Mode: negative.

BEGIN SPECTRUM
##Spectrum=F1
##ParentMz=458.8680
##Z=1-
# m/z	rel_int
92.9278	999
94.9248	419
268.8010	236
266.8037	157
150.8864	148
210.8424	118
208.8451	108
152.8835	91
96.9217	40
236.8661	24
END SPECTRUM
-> Reads as inorganic or metal-containing ion. (p = 0.80) The spectrum may be mixed. RT = 40 s Energy setting: 35.

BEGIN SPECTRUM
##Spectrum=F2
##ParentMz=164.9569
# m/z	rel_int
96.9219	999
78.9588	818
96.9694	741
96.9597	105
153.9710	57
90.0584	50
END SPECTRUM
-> Reads as inorganic or metal-containing ion. (p = 0.80). RT = 39 s Energy setting: 35.

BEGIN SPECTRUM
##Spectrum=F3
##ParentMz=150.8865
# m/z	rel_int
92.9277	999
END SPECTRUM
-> Reads as inorganic or metal-containing ion. (p = 0.65). RT = 41 s Energy setting: 35.

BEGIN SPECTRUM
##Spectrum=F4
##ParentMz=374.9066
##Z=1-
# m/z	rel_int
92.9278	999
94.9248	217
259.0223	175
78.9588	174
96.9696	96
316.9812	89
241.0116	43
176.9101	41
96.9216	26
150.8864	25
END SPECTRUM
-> Reads as inorganic or metal-containing ion. (p = 0.80) The spectrum may be mixed. RT = 39 s Energy setting: 35.

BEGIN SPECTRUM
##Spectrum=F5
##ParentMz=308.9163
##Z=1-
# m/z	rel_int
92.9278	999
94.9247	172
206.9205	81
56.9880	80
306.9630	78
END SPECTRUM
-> Reads as inorganic or metal-containing ion. (p = 0.65) The spectrum may be mixed. RT = 40 s Energy setting: 35.

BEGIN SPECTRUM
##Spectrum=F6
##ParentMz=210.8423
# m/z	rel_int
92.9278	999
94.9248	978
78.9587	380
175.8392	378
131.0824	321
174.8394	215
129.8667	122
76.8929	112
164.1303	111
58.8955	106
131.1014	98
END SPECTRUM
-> Reads as inorganic or metal-containing ion. (p = 0.80). RT = 41 s Energy setting: 35.

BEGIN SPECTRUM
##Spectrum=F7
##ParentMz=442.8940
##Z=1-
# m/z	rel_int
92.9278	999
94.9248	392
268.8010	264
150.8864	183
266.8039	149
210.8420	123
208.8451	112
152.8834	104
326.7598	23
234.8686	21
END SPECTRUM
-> Reads as inorganic or metal-containing ion. (p = 0.80) The spectrum may be mixed. RT = 40 s Energy setting: 35.

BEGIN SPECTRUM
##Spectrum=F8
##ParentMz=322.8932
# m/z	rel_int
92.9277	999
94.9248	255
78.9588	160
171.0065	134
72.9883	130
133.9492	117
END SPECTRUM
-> Reads as inorganic or metal-containing ion. (p = 0.80). RT = 40 s Energy setting: 35.

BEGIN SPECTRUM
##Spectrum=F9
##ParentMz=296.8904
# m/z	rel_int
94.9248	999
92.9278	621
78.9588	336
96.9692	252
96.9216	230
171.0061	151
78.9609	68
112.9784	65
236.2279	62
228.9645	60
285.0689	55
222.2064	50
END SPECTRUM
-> Reads as inorganic or metal-containing ion. (p = 0.80). RT = 40 s Energy setting: 35.

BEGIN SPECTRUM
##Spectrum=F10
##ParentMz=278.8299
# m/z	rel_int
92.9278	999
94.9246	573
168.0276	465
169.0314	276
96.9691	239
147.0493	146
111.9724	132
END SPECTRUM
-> Reads as inorganic or metal-containing ion. (p = 0.80). RT = 41 s Energy setting: 35.

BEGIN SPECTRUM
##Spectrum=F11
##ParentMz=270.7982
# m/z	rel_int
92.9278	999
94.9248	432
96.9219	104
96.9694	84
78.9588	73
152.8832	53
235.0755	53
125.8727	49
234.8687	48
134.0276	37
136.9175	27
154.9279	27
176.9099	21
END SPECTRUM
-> Reads as inorganic or metal-containing ion. (p = 0.80). RT = 41 s Energy setting: 35.

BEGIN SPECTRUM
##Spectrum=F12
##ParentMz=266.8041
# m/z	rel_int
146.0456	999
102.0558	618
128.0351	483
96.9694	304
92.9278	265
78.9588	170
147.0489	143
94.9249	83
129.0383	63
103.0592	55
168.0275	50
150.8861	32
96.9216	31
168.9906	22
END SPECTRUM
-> Reads as inorganic or metal-containing ion. This scan alone may not settle the call. (p = 0.78). RT = 41 s Energy setting: 35.

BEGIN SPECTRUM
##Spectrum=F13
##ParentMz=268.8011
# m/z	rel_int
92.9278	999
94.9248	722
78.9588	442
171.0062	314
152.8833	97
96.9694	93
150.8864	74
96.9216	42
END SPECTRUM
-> Reads as inorganic or metal-containing ion. (p = 0.80). RT = 41 s Energy setting: 35.

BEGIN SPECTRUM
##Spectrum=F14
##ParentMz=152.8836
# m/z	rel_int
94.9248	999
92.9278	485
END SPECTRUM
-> Reads as inorganic or metal-containing ion. (p = 0.65). RT = 41 s Energy setting: 35.

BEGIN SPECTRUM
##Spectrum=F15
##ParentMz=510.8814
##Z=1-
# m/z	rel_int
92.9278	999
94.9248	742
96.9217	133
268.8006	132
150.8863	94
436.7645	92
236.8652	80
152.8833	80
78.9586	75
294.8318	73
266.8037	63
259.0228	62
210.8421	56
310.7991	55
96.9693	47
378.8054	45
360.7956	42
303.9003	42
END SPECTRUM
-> Reads as inorganic or metal-containing ion. (p = 0.80). RT = 40 s Energy setting: 35.

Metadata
Organism or sample type: Vibrio cholerae
Mass spectrometer: Thermo Fusion Orbitrap
Strain: N16961 background
Material: bacterial cells
Method: rp neg
Genotype: wild type
Run details: sample source: Bacterial origin
Data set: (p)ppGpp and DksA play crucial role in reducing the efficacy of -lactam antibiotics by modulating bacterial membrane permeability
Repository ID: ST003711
